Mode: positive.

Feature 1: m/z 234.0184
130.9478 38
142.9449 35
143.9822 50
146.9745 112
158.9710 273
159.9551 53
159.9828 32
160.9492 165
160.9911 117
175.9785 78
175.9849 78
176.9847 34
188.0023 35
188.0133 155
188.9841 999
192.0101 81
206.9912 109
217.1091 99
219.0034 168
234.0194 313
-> Reads as inorganic or metal-containing ion. Estimated probability 0.80. Retention 11.7 min.

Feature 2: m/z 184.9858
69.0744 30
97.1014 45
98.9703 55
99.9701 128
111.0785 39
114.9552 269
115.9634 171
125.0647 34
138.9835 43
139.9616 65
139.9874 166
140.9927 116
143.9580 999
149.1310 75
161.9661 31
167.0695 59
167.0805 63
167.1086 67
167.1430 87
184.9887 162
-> Reads as inorganic or metal-containing ion. Estimated probability 0.80. Retention 12.0 min.

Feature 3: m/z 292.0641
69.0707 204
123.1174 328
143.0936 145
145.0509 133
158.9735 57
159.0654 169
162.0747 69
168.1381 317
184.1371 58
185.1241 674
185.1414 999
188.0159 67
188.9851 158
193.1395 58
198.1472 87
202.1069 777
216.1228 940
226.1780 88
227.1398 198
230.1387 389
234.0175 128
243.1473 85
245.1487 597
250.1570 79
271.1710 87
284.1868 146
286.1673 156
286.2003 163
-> Low-mass fragments fit 69.0707 C5H9+. Retention 12.6 min.

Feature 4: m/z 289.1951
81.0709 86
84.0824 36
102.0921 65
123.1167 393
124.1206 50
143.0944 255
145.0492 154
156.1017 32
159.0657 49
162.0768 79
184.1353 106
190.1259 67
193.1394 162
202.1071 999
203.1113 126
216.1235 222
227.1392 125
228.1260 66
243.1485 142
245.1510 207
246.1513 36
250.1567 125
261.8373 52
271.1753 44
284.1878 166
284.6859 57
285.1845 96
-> Low-mass fragments fit 123.1167 C9H15+, 81.0709 C6H9+. Retention 12.5 min.

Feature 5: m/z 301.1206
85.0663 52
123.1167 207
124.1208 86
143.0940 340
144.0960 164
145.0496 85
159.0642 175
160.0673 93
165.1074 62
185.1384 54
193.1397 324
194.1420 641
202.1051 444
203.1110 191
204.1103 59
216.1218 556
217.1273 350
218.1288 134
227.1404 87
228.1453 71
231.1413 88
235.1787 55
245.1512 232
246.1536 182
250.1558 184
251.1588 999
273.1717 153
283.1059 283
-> Ion formula probably C16H17N2O4+. A better scan would help confirm this. Retention 11.8 min.

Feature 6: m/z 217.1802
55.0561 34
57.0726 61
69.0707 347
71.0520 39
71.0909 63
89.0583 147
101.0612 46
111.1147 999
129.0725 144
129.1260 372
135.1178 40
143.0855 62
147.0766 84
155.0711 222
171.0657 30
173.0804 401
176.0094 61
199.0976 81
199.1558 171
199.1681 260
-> Ion formula probably C12H25O3+. Another ion of the same compound would help confirm this. Retention 12.0 min.

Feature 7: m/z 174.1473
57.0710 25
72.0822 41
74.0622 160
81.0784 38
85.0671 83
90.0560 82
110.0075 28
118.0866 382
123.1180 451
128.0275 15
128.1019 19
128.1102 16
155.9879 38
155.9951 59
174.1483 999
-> Likely formula C9H19NO2 ([M+H]+, ion C9H20NO2+). Retention 11.0 min.

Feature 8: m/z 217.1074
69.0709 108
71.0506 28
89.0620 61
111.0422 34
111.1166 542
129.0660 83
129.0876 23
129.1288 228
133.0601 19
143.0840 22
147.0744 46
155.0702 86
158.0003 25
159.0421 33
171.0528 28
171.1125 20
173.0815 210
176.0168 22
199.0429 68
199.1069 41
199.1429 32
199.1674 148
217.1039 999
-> Candidate ion formulas, none certain: C10H17O5+, score 0.53. If right, neutral C10H16O5, [M+H]+. Under C10H17O5+: assigned ions: 173.0815 C8H13O4+, 155.0702 C8H11O3+, 129.1288 C8H17O+, 111.1166 C8H15+, 69.0709 C5H9+. Retention 11.5 min.

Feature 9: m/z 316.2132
159.0653 85 C7H11O4+ loss of C9H19NO
176.0919 198 C7H14NO4+ loss of C9H16O
216.1229 654 C10H18NO4+ loss of C6H12O
260.1503 39 C12H22NO5+ loss of C4H8
316.2125 999 C16H30NO5+ precursor
-> Tentatively COC(=O)CCC(=O)OCCN1C(C)(C)CC(O)CC1(C)C (C16H29NO5, [M+H]+). Estimated probability 0.64. Retention 11.0 min.
Chance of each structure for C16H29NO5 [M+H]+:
  COC(=O)CCC(=O)OCCN1C(C)(C)CC(O)CC1(C)C 0.64
  C=C(CC(=O)OC)OOCCN1C(C)(C)CC(O)CC1(C)C 0.06
  COC(=O)CCC(=O)OCCN1C(C)(C)CCC(O)C1(C)C 0.03
  none of these 0.27

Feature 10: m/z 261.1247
68.0510 7
86.0610 29 C4H8NO+ loss of C10H9NO2
120.0810 112 C8H10N+ loss of C6H7NO3
170.0962 10 C12H12N+ loss of C2H5NO3
187.1232 59 C12H15N2+ loss of C2H2O3
215.1180 192 C13H15N2O+ loss of CH2O2
233.1294 93 C13H17N2O2+ loss of CO
243.1119 37 C14H15N2O2+ loss of H2O
261.1238 999 C14H17N2O3+ precursor
-> [M+H]+ of C14H16N2O3; probably cyclo(-L-Phe-D-6-Hyp), O=C1C(Cc2ccccc2)N=C(O)C2(O)CCCN12 or a near isomer. Estimated probability 0.73. Retention 11.8 min.
Chance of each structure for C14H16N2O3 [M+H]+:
  cyclo(Phe-4-Hyp), O=C1C(Cc2ccccc2)N=C(O)C2CC(O)CN12 0.30
  cyclo(-L-Phe-D-6-Hyp), O=C1C(Cc2ccccc2)N=C(O)C2(O)CCCN12 0.22
  O=C1NC(Cc2ccccc2)C(=O)N2CCC(O)C12 0.08
  3S-hydroxylcyclo(S-Pro-S-Phe), O=C1NC(Cc2ccccc2)C(=O)N2C(O)CCC12 0.06
  none of these 0.34

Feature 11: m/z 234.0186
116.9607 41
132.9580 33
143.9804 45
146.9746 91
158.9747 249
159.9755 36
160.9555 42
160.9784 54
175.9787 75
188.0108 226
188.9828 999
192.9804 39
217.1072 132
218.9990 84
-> Reads as inorganic or metal-containing ion. Estimated probability 0.80. Retention 11.8 min.

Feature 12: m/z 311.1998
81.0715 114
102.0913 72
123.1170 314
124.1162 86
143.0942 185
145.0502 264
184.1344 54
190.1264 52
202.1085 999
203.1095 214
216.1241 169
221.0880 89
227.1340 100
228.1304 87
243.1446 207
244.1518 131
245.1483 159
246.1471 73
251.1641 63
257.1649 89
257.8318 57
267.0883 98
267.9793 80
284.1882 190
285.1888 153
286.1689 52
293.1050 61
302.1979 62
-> Losses from the precursor: HCN to 284.1882. Low-mass fragments fit 123.1170 C9H15+. Retention 12.7 min.

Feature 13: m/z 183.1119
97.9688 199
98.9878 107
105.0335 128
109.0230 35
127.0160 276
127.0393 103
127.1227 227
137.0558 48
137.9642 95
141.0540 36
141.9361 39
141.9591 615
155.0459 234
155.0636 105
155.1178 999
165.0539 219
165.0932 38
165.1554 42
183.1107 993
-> Losses from the precursor: CO to 155.1178. Low-mass fragments fit 127.1227 C7H15N2+. Retention 11.8 min.

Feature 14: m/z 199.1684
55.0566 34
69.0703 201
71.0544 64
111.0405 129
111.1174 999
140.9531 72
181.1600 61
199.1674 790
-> Candidate ion formulas, none certain: C12H23O2+, score 0.85. Under C12H23O2+: peaks explained: 181.1600 C12H21O+, 111.1174 C8H15+, 69.0703 C5H9+. Retention 12.6 min.

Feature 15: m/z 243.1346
86.0963 123 C5H12N+ loss of C6H7NO4
132.1023 210 C6H14NO2+ loss of C5H5NO2
197.0262 155
197.1285 793 C10H17N2O2+ loss of CH2O2
202.1105 26
225.1180 106
225.1360 38
243.1343 999 C11H19N2O4+ precursor
-> Tentatively Pyroglutamylleucine, CC(C)CC(NC(=O)C1CCC(=O)N1)C(=O)O or a related isomer (C11H18N2O4, [M+H]+). A better scan would help confirm this. Estimated probability 0.50. Retention 11.7 min.
Chance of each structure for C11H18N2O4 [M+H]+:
  Pyroglutamylleucine, CC(C)CC(NC(=O)C1CCC(=O)N1)C(=O)O 0.39
  PyroglutamylIsoleucine, CCC(C)C(NC(=O)C1CCC(=O)N1)C(=O)O 0.08
  none of these 0.53

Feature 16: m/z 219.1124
89.0637 13
120.0804 382 C8H10N+ loss of C4H5NO2
131.0253 28
146.0962 22 C10H12N+ loss of C2H3NO2
161.1351 14
163.1310 14
173.0068 15
174.0964 66
177.9944 15
191.1179 225 C11H15N2O+ loss of CO
203.1424 53
219.1135 999 C12H15N2O2+ precursor
-> Likely formula C12H14N2O2 ([M+H]+, ion C12H15N2O2+). Estimated probability 0.88. Retention 11.8 min.
Chance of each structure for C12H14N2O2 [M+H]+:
  Rogletimide, CCC1(c2ccncc2)CCC(=O)NC1=O 0.25
  Cyclo(L-Phe-Ala), CC1NC(=O)C(Cc2ccccc2)NC1=O 0.09
  none of these 0.66

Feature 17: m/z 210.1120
151.0748 999 C9H11O2+ loss of C2H5NO
168.1015 219 C9H14NO2+ loss of C2H2O
193.0790 53
210.1136 900 C11H16NO3+ precursor
-> Tentatively N-[2-(4-hydroxy-3-methoxyphenyl)ethyl]acetamide, COc1cc(CCNC(C)=O)ccc1O or a related isomer (C11H15NO3, [M+H]+). Estimated probability 0.60. Retention 11.8 min.
Chance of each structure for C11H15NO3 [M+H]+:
  N-[2-(3-hydroxy-4-methoxyphenyl)ethyl]acetamide, COc1ccc(CCNC(C)=O)cc1O 0.13
  N-[2-(4-hydroxy-3-methoxyphenyl)ethyl]acetamide, COc1cc(CCNC(C)=O)ccc1O 0.05
  none of these 0.82

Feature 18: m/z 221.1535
57.0732 42
105.0727 14
111.0808 33 C7H11O+ loss of C7H10O
121.0717 15
131.0469 23
134.1094 31
137.0955 80 C9H13O+ loss of C5H8O
147.1122 33
151.0726 17
151.1471 33 C11H19+ loss of C3H2O2
153.0865 57
161.0948 35
165.0913 222 C10H13O2+ loss of C4H8
165.1623 17
165.2140 26
175.0948 36
175.1498 211 C13H19+ loss of CH2O2
193.1596 334 C13H21O+ loss of CO
203.1467 60
206.1636 136
221.1558 999 C14H21O2+ precursor
-> Likely formula C14H20O2 ([M+H]+, ion C14H21O2+). A better scan would help confirm this. Estimated probability 0.90. Retention 11.2 min.
Chance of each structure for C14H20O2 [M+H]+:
  2,6-Di-tert-butyl-1,4-benzoquinone, CC(C)(C)C1=CC(=O)C=C(C(C)(C)C)C1=O 0.05
  CC1(C)CCCC2(C)C(=O)C(C=O)=CCC12 0.05
  3,5-Di-tert-butyl-o-benzoquinone, CC(C)(C)C1=CC(=O)C(=O)C(C(C)(C)C)=C1 0.03
  none of these 0.87

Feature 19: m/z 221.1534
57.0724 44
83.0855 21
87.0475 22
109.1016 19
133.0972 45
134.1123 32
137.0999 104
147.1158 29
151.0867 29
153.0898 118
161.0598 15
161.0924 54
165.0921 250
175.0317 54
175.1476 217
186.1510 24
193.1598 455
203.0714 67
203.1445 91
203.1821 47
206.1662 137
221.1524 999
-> The ion is C12H22NaO2+. Another ion of the same compound would help confirm this. Retention 11.7 min.

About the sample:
Source: Aspergillus sydowii
Acquired on: TripleTOF 5600
Study design: Aspergillus sydowii was grown at optimal (1 M) and saturated (5.13 M) NaCl to study the metabolome under hypersaline stress. Culture supernatants were compared with their matching salt media controls without the fungus.
Time: 4 days
Treatment: 1 M NaCl (optimal)
Method: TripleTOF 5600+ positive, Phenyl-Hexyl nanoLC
Strain: EXF-12860
Material: culture supernatant
Title: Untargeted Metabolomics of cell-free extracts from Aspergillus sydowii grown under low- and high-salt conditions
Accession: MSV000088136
